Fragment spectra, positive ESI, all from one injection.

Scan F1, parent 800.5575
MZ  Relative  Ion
93.0695  4
95.0852  5  C7H11+
97.0644  3
109.1010  3
120.9660  35
121.1010  4  C9H13+
124.9997  5
135.1167  3
145.9977  4
164.0083  24  C2H8NNaO4P+
176.9922  6  C3H7NaO5P+
184.0731  100
185.0767  9
186.0775  3
307.2993  12  C21H39O+
445.2691  4
489.2373  9  C25H39NaO6P+
659.5368  6
Ion formula probably C45H80NNaO7P+. Likely class: Glycerophospholipids. Confidence 0.74. RT = 58.5 min

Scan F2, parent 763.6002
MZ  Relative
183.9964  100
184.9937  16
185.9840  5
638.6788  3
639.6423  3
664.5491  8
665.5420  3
Ion formula probably C42H85NO8P+. The selected precursor is its M+1 isotope peak. RT = 59.3 min

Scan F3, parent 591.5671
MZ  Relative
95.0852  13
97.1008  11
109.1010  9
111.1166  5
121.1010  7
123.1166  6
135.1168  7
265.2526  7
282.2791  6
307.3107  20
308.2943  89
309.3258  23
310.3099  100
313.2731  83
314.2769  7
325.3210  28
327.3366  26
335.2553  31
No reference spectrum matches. Formula: undetermined. Fragments with one fitting formula: 135.1168 C10H15+, 123.1166 C9H15+, 121.1010 C9H13+, 111.1166 C8H15+, 109.1010 C8H13+, 97.1008 C7H13+, 95.0852 C7H11+. RT = 61.0 min

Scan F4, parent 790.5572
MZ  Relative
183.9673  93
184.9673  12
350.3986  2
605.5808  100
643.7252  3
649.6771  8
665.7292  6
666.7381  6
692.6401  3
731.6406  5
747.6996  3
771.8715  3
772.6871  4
Ion formula probably C42H81NO10P+. A better scan would help confirm this. RT = 63.3 min

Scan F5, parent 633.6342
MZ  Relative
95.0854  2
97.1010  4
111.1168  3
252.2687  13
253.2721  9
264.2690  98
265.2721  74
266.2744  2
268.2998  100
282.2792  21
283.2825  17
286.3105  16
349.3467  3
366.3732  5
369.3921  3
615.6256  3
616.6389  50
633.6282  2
A weak lead: Cer 42:1;O2, C42H83NO3, [M+H-H2O]+. The selected precursor is its M+1 isotope peak. Confidence 0.61. RT = 65.6 min

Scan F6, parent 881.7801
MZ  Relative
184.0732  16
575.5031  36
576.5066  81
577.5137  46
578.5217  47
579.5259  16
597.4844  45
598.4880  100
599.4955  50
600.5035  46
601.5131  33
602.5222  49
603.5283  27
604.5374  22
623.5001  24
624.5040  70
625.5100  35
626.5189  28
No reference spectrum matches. Formula: undetermined. RT = 70.7 min

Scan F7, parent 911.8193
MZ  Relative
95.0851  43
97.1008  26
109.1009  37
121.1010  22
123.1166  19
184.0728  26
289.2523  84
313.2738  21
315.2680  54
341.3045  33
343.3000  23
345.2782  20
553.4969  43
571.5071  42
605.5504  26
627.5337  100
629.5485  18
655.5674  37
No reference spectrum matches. Formula: undetermined. Fragments with one fitting formula: 123.1166 C9H15+, 121.1010 C9H13+, 109.1009 C8H13+, 97.1008 C7H13+, 95.0851 C7H11+. RT = 71.6 min

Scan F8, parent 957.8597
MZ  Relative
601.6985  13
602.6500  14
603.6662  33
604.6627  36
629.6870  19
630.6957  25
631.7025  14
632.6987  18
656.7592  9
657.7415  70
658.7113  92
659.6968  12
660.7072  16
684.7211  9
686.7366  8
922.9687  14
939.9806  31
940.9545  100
The ion is C61H114NO6+. The selected precursor is its M+1 isotope peak. RT = 72.1 min

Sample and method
Sample origin: Homo sapiens
Instrument: LTQ Orbitrap Velos
Preparation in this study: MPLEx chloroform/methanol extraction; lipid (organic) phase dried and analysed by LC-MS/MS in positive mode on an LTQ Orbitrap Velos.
Run details: material: Calu-3 2B4 cells; treatment: MERS-CoV delta4b mutant infection; method: lipidomics, positive mode; time: 3 hours
Study: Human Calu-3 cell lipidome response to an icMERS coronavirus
